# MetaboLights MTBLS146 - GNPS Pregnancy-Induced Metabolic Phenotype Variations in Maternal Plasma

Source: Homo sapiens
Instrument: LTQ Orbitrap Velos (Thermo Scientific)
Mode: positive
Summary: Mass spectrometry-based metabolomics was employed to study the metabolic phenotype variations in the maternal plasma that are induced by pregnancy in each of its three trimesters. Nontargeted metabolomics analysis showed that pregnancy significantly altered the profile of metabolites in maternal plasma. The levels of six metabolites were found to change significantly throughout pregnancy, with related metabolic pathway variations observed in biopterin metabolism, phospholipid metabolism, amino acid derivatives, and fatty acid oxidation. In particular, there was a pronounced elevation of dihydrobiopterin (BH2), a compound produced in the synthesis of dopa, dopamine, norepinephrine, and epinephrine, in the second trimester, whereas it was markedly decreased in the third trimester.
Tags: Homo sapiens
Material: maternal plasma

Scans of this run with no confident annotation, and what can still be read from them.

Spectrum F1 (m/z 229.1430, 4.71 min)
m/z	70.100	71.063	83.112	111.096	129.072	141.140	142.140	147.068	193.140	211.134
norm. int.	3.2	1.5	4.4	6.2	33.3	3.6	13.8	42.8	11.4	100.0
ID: Ion formula probably C12H21O4+. This scan alone may not settle the call. Much of the strong signal is not assigned to this ion.

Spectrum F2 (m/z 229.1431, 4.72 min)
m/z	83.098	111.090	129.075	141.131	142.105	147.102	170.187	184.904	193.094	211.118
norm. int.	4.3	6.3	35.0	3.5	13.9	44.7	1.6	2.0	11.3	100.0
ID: The ion is C12H21O4+. This scan alone may not settle the call. Much of the strong signal is not assigned to this ion.

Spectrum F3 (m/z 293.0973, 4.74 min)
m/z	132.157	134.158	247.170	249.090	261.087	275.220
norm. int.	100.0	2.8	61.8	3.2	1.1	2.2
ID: Ion formula probably C10H17N2O8+. Another ion of the same compound would help confirm this. Much of the strong signal is not assigned to this ion.

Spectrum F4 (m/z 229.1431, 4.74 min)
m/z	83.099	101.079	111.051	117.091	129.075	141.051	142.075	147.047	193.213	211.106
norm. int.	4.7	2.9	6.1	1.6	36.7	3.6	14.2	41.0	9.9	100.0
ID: The ion is C12H21O4+. This scan alone may not settle the call. Much of the strong signal is not assigned to this ion.

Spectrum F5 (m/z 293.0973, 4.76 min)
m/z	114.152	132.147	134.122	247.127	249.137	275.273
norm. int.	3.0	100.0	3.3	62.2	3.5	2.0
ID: Ion formula probably C10H17N2O8+. Another ion of the same compound would help confirm this. Much of the strong signal is not assigned to this ion.

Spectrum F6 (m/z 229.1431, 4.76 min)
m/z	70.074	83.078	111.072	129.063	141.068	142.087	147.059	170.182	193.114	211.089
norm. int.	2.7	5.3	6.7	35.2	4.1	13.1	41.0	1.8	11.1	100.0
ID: The ion is C12H21O4+. This scan alone may not settle the call. Much of the strong signal is not assigned to this ion.

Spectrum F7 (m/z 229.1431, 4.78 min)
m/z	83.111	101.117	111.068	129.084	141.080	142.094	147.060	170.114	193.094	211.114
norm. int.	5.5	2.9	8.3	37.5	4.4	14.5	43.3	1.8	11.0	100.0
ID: Ion formula probably C12H21O4+. This scan alone may not settle the call. Much of the strong signal is not assigned to this ion.

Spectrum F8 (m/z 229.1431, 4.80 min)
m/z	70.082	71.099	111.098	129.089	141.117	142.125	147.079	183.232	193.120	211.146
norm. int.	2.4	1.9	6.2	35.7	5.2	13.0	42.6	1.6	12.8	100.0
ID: Ion formula probably C12H21O4+. This scan alone may not settle the call. Much of the strong signal is not assigned to this ion.

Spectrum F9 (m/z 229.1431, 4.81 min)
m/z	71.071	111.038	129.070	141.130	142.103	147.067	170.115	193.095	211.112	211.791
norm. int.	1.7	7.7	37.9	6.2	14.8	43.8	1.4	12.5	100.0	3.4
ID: The ion is C12H21O4+. This scan alone may not settle the call. Much of the strong signal is not assigned to this ion.

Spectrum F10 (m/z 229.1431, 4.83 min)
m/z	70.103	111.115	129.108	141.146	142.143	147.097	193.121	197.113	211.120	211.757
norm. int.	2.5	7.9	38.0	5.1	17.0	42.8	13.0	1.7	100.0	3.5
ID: Ion formula probably C12H21O4+. This scan alone may not settle the call. Much of the strong signal is not assigned to this ion.

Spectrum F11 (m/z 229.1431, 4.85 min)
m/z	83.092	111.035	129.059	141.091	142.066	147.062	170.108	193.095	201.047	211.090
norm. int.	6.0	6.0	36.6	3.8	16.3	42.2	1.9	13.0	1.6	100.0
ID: The ion is C12H21O4+. This scan alone may not settle the call. Much of the strong signal is not assigned to this ion.

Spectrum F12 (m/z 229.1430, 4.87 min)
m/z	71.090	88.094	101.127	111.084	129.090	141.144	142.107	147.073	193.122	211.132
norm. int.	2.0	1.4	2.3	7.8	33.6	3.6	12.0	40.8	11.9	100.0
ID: Ion formula probably C12H21O4+.
Annotated peaks: 129.090 = C7H13O2+ | 193.122 = C12H17O2+ | 211.132 = C12H19O3+

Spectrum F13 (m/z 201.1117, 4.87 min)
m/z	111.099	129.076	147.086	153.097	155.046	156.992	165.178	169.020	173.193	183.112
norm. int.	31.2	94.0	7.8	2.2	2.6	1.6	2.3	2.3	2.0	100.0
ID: Ion formula probably C10H17O4+. This scan alone may not settle the call. Much of the strong signal is not assigned to this ion.

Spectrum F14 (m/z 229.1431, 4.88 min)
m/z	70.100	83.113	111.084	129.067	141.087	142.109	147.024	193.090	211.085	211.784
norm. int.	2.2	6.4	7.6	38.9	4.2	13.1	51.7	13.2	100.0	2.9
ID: Ion formula probably C12H21O4+. This scan alone may not settle the call. Much of the strong signal is not assigned to this ion.

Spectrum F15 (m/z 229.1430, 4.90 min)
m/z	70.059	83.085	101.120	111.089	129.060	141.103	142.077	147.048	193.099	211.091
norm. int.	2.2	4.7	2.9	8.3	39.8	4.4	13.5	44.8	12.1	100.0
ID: Ion formula probably C12H21O4+. This scan alone may not settle the call. Much of the strong signal is not assigned to this ion.

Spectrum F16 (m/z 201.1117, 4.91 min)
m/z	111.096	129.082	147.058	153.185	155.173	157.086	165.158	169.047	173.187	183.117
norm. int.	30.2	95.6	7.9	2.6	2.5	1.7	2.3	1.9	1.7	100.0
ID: Ion formula probably C10H17O4+. This scan alone may not settle the call. Much of the strong signal is not assigned to this ion.

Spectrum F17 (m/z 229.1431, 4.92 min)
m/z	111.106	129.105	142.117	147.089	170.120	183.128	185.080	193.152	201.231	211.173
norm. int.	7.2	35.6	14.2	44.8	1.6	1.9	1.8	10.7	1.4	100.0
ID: Ion formula probably C12H21O4+. This scan alone may not settle the call. Much of the strong signal is not assigned to this ion.

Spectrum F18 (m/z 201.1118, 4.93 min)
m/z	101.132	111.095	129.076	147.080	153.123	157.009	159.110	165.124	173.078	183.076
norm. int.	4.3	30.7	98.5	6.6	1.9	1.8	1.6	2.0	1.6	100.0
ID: Ion formula probably C10H17O4+. This scan alone may not settle the call. Much of the strong signal is not assigned to this ion.

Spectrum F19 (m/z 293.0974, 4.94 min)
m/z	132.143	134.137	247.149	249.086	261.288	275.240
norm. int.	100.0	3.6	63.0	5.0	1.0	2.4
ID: Ion formula probably C10H17N2O8+. Another ion of the same compound would help confirm this. Much of the strong signal is not assigned to this ion.

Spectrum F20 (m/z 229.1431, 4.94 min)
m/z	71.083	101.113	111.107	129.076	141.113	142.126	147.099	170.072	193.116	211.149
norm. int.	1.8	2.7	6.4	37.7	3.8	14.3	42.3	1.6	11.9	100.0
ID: The ion is C12H21O4+. This scan alone may not settle the call. Much of the strong signal is not assigned to this ion.

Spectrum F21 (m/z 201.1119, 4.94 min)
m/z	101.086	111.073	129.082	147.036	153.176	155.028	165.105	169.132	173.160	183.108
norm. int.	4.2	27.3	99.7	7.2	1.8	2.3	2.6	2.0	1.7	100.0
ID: Ion formula probably C10H17O4+. This scan alone may not settle the call. Much of the strong signal is not assigned to this ion.

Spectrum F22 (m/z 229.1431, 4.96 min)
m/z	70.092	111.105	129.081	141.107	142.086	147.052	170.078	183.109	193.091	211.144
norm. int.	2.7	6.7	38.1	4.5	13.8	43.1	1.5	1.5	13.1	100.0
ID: Ion formula probably C12H21O4+. This scan alone may not settle the call. Much of the strong signal is not assigned to this ion.

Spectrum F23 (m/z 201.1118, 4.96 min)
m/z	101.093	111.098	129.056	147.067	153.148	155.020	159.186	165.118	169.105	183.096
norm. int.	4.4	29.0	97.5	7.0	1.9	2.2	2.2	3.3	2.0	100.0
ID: Ion formula probably C10H17O4+. This scan alone may not settle the call. Much of the strong signal is not assigned to this ion.

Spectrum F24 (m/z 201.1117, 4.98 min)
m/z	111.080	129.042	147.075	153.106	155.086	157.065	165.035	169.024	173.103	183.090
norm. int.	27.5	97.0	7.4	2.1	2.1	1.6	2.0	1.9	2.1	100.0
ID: Ion formula probably C10H17O4+. This scan alone may not settle the call. Much of the strong signal is not assigned to this ion.

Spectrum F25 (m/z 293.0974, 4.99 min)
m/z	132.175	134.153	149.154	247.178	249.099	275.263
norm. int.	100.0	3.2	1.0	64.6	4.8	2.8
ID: Ion formula probably C10H17N2O8+. Another ion of the same compound would help confirm this. Much of the strong signal is not assigned to this ion.

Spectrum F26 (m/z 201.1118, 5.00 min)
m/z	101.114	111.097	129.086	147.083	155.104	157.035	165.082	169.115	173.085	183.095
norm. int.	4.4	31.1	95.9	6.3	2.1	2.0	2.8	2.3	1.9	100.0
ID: Ion formula probably C10H17O4+. This scan alone may not settle the call. Much of the strong signal is not assigned to this ion.

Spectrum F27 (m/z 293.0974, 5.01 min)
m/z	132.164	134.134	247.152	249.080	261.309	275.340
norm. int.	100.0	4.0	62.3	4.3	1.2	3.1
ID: Ion formula probably C10H17N2O8+. Another ion of the same compound would help confirm this. Much of the strong signal is not assigned to this ion.

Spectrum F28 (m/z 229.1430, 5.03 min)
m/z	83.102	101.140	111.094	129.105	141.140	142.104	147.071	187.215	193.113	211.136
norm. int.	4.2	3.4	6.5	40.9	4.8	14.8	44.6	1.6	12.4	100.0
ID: Ion formula probably C12H21O4+. This scan alone may not settle the call. Much of the strong signal is not assigned to this ion.

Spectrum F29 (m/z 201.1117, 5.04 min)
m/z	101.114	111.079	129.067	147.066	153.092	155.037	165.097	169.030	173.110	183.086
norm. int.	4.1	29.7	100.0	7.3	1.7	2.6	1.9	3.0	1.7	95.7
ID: Ion formula probably C10H17O4+. This scan alone may not settle the call. Much of the strong signal is not assigned to this ion.

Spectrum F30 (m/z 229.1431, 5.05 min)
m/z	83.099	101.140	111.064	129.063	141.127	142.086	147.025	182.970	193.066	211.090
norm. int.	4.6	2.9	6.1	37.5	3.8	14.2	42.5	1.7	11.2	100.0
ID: Ion formula probably C12H21O4+. This scan alone may not settle the call. Much of the strong signal is not assigned to this ion.

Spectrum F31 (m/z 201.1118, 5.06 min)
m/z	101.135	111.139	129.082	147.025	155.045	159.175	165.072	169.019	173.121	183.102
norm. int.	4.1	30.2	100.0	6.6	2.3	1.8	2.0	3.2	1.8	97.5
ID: Ion formula probably C10H17O4+. This scan alone may not settle the call. Much of the strong signal is not assigned to this ion.

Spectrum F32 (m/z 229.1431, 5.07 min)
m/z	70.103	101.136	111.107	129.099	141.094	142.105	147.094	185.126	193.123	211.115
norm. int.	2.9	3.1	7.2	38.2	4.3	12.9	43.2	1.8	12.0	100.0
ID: Ion formula probably C12H21O4+. This scan alone may not settle the call. Much of the strong signal is not assigned to this ion.

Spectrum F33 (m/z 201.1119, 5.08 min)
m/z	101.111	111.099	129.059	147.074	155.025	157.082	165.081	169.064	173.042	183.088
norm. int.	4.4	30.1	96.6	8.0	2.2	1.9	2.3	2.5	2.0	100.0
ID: Ion formula probably C10H17O4+. This scan alone may not settle the call. Much of the strong signal is not assigned to this ion.

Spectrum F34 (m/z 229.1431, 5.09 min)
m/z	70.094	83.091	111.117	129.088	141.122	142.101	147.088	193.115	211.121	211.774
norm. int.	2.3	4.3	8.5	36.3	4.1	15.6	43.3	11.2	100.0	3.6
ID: Ion formula probably C12H21O4+. This scan alone may not settle the call. Much of the strong signal is not assigned to this ion.
